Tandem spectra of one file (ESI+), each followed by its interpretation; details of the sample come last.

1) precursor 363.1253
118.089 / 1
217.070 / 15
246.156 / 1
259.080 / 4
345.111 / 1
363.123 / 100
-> Precursor loses C6H10O4 to 217.070. Ranked ion formulas (unconfirmed): C13H24NaO10+, score 0.58; C19H23O5S+, score 0.22; C19H21ClFN2O2+, score 0.18. The first would be C13H24O10 as [M+Na]+. Assuming C13H24NaO10+: fragments: 259.080 C9H16NaO7+, 217.070 C7H14NaO6+. It comes off at 291 s.

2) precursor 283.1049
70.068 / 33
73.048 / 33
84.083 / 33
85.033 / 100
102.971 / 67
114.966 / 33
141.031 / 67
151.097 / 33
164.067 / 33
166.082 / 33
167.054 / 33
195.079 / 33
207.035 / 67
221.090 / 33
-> The ion is C11H20KN2O4+. Another ion of the same compound would help confirm this. It comes off at 292 s.

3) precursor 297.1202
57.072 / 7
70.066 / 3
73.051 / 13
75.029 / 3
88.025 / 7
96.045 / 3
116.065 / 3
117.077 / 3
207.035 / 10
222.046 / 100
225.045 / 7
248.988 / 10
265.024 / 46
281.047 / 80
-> The ion is C12H22KN2O4+. Another ion of the same compound would help confirm this. Some main peaks are unassigned, so the spectrum may be mixed. It comes off at 292 s.

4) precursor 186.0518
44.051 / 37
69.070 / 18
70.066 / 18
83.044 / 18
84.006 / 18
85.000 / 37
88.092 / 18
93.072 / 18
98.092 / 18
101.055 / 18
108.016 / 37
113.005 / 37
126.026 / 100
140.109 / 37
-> The ion is C6H13KNO3+. Another ion of the same compound would help confirm this. Some main peaks are unassigned, so the spectrum may be mixed. It comes off at 293 s.

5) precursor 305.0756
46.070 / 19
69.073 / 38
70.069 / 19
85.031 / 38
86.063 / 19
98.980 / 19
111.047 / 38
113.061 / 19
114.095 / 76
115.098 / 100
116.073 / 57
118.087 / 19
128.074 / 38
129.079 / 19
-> By mass alone: 118.087 C5H12NO2+, 116.073 C5H10NO2+. It comes off at 293 s.

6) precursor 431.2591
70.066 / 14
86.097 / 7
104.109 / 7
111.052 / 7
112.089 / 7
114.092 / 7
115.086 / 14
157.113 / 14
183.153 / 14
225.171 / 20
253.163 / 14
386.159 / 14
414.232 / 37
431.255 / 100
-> By mass alone: 115.086 C5H11N2O+, 104.109 C5H14NO+, 86.097 C5H12N+, 70.066 C4H8N+. Often a marker: 104.109 (choline), 86.097 (leucine or isoleucine immonium), 70.066 (proline immonium); isomers are possible. It comes off at 293 s.

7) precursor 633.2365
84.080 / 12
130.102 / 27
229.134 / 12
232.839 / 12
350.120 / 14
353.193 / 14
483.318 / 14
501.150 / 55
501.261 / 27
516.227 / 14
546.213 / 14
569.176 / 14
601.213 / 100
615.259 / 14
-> By mass alone: 84.080 C5H10N+. It comes off at 293 s.

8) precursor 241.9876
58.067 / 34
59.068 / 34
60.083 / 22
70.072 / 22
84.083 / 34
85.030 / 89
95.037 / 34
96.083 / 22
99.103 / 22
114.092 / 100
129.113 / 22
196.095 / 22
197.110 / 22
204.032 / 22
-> No annotation. The spectrum may be mixed. It comes off at 294 s.

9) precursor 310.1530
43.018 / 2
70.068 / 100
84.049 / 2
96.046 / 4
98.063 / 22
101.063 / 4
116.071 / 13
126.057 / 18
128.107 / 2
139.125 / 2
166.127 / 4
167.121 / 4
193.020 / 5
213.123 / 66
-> By mass alone: 126.057 C6H8NO2+, 116.071 C5H10NO2+. It comes off at 294 s.

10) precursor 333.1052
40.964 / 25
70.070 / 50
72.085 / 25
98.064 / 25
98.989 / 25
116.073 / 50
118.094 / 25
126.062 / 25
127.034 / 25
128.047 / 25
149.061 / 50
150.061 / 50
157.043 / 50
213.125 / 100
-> By mass alone: 116.073 C5H10NO2+. It comes off at 294 s.

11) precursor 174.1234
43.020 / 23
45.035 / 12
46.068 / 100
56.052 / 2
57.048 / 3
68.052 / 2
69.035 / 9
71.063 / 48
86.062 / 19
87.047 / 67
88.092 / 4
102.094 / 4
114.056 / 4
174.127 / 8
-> By mass alone: 69.035 C4H5O+, 45.035 C2H5O+. It comes off at 295 s.

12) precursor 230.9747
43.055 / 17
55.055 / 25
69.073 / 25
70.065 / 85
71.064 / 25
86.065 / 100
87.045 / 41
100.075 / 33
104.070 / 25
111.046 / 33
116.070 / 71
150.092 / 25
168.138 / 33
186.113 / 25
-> Unknown. The spectrum may be mixed. It comes off at 295 s.

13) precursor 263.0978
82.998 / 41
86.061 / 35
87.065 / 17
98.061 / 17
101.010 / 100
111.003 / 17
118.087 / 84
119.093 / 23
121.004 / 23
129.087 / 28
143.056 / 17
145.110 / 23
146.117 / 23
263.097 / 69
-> Ranked ion formulas (unconfirmed): C8H15N4O6+, score 0.28. It comes off at 295 s.

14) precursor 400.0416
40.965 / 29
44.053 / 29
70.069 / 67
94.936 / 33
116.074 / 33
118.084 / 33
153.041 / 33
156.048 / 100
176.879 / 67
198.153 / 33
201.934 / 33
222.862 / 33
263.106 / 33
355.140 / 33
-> Best ion formula, uncertain: C11H16KN5O7P+. Another ion of the same compound would help confirm this. Some main peaks are unassigned, so the spectrum may be mixed. It comes off at 295 s.

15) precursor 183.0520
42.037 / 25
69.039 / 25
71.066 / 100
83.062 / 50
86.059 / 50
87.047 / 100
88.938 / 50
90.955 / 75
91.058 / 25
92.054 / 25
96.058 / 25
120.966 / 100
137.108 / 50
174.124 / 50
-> The ion is C6H12KN2O2+. Another ion of the same compound would help confirm this. Some main peaks are unassigned, so the spectrum may be mixed. It comes off at 295 s.

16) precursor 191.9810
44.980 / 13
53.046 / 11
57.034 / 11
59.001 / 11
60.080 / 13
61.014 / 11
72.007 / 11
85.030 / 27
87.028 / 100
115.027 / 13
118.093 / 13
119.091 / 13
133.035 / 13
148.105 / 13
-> No annotation. It comes off at 297 s.

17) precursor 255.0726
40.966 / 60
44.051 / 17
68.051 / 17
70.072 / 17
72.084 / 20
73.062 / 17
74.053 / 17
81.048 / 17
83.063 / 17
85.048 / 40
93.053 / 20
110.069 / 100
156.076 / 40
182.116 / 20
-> By mass alone: 68.051 C4H6N+, 44.051 C2H6N+. It comes off at 297 s.

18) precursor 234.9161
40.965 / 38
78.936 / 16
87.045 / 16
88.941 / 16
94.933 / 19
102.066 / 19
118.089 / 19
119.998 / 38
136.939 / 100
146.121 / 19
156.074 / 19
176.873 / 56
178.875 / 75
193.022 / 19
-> No annotation. It comes off at 297 s.

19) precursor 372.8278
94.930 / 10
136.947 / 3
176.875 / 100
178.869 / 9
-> Reads as inorganic or metal-containing ion. This scan alone may not settle the call. Estimated probability 0.78. It comes off at 299 s.

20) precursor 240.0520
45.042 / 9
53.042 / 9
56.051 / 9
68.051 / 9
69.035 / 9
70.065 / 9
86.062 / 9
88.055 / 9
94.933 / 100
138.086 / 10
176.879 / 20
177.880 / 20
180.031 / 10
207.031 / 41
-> By mass alone: 86.062 C4H8NO+, 70.065 C4H8N+, 69.035 C4H5O+, 68.051 C4H6N+, 56.051 C3H6N+. It comes off at 299 s.

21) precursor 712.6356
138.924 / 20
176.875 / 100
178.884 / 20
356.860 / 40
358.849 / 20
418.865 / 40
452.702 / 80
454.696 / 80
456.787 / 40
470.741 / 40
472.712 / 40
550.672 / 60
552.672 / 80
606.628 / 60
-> Unknown. It comes off at 300 s.

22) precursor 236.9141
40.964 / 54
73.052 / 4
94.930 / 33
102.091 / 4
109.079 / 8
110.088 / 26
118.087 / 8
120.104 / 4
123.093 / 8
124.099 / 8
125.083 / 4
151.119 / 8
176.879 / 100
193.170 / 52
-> No annotation. It comes off at 301 s.

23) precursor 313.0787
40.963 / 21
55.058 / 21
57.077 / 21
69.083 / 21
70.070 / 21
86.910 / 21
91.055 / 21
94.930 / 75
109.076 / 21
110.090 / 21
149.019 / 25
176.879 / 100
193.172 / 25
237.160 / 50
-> By mass alone: 91.055 C7H7+. Often a marker: 91.055 (benzyl or tropylium); isomers are possible. It comes off at 301 s.

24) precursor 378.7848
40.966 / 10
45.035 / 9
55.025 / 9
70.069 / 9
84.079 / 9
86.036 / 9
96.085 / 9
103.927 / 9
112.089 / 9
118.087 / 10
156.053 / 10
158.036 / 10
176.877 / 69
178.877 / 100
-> By mass alone: 118.087 C5H12NO2+, 45.035 C2H5O+. It comes off at 302 s.

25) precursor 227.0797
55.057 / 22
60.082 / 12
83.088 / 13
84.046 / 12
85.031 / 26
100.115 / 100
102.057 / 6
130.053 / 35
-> The ion is C8H16KN2O3+. Another ion of the same compound would help confirm this. Some main peaks are unassigned, so the spectrum may be mixed. It comes off at 303 s.

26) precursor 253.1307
57.036 / 10
58.069 / 10
59.076 / 5
60.080 / 15 [C3H10N+]
70.030 / 5 [C3H4NO+]
85.030 / 100 [C4H5O2+]
87.049 / 10
96.085 / 10
103.039 / 10
127.031 / 10
142.099 / 10
143.032 / 10
144.101 / 20
194.052 / 15
-> Tentatively N'-pentylhexanediamide, CCCCCNC(=O)CCCCC(N)=O (C11H22N2O2, [M+K]+). Another ion of the same compound would help confirm this. Estimated probability 0.68. It comes off at 303 s.

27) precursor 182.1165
59.052 / 5
70.069 / 2
79.056 / 9 [C6H7+]
82.067 / 9 [C5H8N+]
84.085 / 4
91.056 / 18 [C7H7+]
95.051 / 5 [C6H7O+]
96.080 / 13
119.051 / 9 [C8H7O+]
120.084 / 4
123.048 / 6
136.077 / 4 [C8H10NO+]
164.108 / 4 [C10H14NO+]
182.118 / 100 [precursor]
-> Best ion formula, uncertain: C10H16NO2+. Estimated probability 0.86. It comes off at 304 s.
Candidates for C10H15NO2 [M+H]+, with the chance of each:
  Etilefrine, CCNCC(O)c1cccc(O)c1, p=0.07
  CC(=O)C12OC1CCC1CCC2N1, p=0.04
  CC(=O)C=CC1CC2CCCN2O1, p=0.04
  none of these, p=0.85

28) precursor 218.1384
43.020 / 39
57.036 / 13
58.067 / 5 [C3H8N+]
60.083 / 10
61.029 / 4 [C2H5O2+]
69.035 / 3
71.051 / 17 [C4H7O+]
81.035 / 6 [C5H5O+]
85.033 / 3
99.046 / 100 [C5H7O2+]
117.057 / 34
158.117 / 8
159.066 / 14 [C7H11O4+]
170.156 / 4
-> C10H20NO4+; most likely C10H20NO4 as [M]+. No structure assigned. Estimated probability 0.70. It comes off at 304 s.
Candidates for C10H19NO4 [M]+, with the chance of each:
  [(3S)-3-acetyloxy-4-carboxybutyl]-trimethylazanium, CC(=O)OC(CC[N+](C)(C)C)CC(=O)[O-], p=0.10
  none of these, p=0.90

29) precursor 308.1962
60.045 / 7 [C2H6NO+]
67.055 / 5 [C5H7+]
74.027 / 6
84.084 / 100
85.066 / 15 [C5H9O+]
86.100 / 5
101.063 / 6
102.091 / 7 [C5H12NO+]
114.092 / 56 [C6H12NO+]
126.091 / 33
130.087 / 40 [C6H12NO2+]
137.110 / 46 [C8H13N2+]
214.144 / 20 [C11H20NO3+]
308.197 / 55 [precursor]
-> The ion is C16H26N3O3+. Estimated probability 1.00. It comes off at 304 s.
Candidates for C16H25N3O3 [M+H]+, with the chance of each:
  CC(=O)NC(CCCCn1c(C)nc2c1CCCC2)C(=O)O (in silico), p=0.09
  CC(=O)NC(CCCCn1ccnc1C1CCCC1)C(=O)O (in silico), p=0.04
  none of these, p=0.87

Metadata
Sample origin: Haliotis discus hannai
Instrument: ABI Sciex 5600 TripleTOF
Method: positive ion mode, HILIC
Treatment: 31 °C acute heat for 3 hours
Acclimation: 30 °C for 62 days
Material: hepatopancreas
Run details: heat exposure: group H exposure to 31°C for 3hours; chromatography: HILIC; Acquity UPLC BEH Amide (100 x 2.1mm, 1.7µm)
Data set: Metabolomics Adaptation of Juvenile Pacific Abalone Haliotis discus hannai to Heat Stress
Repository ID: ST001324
